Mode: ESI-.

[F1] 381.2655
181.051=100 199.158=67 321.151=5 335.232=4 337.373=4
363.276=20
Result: Ion formula C22H37O5-; adduct and structure open. This scan alone may not settle the call. (p = 0.92). Observed at 90.1 min. Collision energy 35.
Fragment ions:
- 181.051 C9H9O4-
Candidates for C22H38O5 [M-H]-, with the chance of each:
- Unoprostone, CCCCCCCC(=O)CCC1C(O)CC(O)C1CC=CCCCC(=O)O: 0.36
- none of these: 0.64

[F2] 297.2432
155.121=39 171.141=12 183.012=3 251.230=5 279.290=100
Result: Best ion formula, uncertain: C18H33O3-. Much of the strong signal is not assigned to this ion. Observed at 92.1 min. Collision energy 35.

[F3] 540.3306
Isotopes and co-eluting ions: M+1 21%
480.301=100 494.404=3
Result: Best ion formula, uncertain: C25H51NO9P-. Much of the strong signal is not assigned to this ion. Observed at 89.7 min. Collision energy 35.

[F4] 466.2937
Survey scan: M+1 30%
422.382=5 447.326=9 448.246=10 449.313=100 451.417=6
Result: Best ion formula, uncertain: C22H45NO7P-. Much of the strong signal is not assigned to this ion. Observed at 90.4 min. Collision energy 35.

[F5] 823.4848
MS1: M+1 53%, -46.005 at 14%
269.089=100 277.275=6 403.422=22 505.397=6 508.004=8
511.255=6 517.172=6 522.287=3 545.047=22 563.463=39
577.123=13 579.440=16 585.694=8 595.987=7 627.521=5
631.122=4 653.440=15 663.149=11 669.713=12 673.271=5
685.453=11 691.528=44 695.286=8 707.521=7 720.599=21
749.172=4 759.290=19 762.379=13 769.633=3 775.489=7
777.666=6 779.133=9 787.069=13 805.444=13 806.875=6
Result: Best ion formula, uncertain: C44H71O14-. Much of the strong signal is not assigned to this ion. Observed at 90.1 min. Collision energy 35.

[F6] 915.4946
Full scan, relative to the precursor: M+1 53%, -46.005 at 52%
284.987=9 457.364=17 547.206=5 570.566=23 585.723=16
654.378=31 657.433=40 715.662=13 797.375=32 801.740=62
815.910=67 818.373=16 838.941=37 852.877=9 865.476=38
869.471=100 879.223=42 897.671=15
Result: Best ion formula, uncertain: C46H75O18-. This ion alone may not settle the call. Much of the strong signal is not assigned to this ion. Observed at 91.3 min. Collision energy 35.

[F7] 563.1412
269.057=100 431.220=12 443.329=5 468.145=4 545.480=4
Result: Ion formula C26H27O14-; adduct and structure open. This scan alone may not settle the call. Much of the strong signal is not assigned to this ion. The spectrum may be mixed. Observed at 90.3 min. Collision energy 35.

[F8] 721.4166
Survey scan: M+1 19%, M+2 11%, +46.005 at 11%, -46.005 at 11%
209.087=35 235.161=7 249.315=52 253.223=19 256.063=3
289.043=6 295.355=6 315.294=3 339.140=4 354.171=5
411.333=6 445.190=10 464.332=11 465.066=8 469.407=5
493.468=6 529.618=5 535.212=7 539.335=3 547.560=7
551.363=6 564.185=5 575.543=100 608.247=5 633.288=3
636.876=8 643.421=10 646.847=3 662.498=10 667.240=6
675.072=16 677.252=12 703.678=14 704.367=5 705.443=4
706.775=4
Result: Best ion formula, uncertain: C39H61O12-. Much of the strong signal is not assigned to this ion. Observed at 92.4 min. Collision energy 35.

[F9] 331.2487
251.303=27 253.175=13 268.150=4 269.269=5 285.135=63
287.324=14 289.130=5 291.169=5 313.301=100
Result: Best ion formula, uncertain: C18H35O5-. This ion alone may not settle the call. Much of the strong signal is not assigned to this ion. Observed at 90.3 min. Collision energy 35.

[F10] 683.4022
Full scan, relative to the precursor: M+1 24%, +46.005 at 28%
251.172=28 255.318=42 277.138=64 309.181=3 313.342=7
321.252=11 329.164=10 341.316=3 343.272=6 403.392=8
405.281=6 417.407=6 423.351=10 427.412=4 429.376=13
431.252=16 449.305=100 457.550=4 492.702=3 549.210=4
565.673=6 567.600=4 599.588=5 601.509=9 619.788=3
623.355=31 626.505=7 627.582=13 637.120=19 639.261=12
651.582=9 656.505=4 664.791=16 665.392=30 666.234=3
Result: Best ion formula, uncertain: C36H59O12-. This scan alone may not settle the call. Much of the strong signal is not assigned to this ion. Observed at 90.3 min. Collision energy 35.

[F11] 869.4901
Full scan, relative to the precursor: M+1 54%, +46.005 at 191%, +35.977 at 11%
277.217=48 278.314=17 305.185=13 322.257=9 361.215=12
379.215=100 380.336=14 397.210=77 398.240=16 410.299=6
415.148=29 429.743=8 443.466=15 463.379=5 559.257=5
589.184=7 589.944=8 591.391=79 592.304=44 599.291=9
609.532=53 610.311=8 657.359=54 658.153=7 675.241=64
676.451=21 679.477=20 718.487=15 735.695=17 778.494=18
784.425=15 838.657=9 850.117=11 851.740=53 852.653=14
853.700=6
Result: Best ion formula, uncertain: C45H73O16-. This scan alone may not settle the call. Observed at 90.9 min. Collision energy 35.

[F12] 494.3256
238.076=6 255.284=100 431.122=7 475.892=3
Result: Best ion formula, uncertain: C24H49NO7P-. This scan alone may not settle the call. Much of the strong signal is not assigned to this ion. The spectrum may be mixed. Observed at 91.1 min. Collision energy 35.

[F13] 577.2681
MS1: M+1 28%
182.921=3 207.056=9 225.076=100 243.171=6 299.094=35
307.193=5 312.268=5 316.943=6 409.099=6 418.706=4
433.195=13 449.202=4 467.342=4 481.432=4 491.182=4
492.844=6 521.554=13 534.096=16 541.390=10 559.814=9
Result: Tentative formulas, best first: C29H42N2O8P- (54% of fragment height). Observed at 92.0 min. Collision energy 35.

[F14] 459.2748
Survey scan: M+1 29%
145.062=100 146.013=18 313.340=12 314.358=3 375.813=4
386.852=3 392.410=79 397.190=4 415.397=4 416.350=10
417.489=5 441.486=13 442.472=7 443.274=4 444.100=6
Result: Best ion formula, uncertain: C27H39O6-. Much of the strong signal is not assigned to this ion. Observed at 89.7 min. Collision energy 35.

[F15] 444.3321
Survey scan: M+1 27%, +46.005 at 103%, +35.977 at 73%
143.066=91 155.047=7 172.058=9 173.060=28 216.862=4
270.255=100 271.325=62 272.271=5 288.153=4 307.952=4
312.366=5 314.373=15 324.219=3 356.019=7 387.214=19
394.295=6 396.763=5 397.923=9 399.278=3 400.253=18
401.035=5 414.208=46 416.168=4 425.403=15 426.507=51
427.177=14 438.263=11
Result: Best ion formula, uncertain: C24H46NO6-. Much of the strong signal is not assigned to this ion. Observed at 90.9 min. Collision energy 35.

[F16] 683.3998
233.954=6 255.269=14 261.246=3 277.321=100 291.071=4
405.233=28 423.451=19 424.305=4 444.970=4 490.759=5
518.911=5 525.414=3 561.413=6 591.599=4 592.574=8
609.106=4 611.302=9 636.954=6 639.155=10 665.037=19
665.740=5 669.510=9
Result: Best ion formula, uncertain: C36H59O12-. This scan alone may not settle the call. Much of the strong signal is not assigned to this ion. The spectrum may be mixed. Observed at 89.7 min. Collision energy 35.

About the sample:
Listed for the study as a whole: Petroselinum crispum, blank sample
Instrument: LTQ-FT (Thermo Fisher Scientific)
Sample metadata: cultivar: Paramount; organism: Petroselinum crispum; treatment: cultivation shelf grown; tissue: shoot
Title: LC-MS analysis of parsley
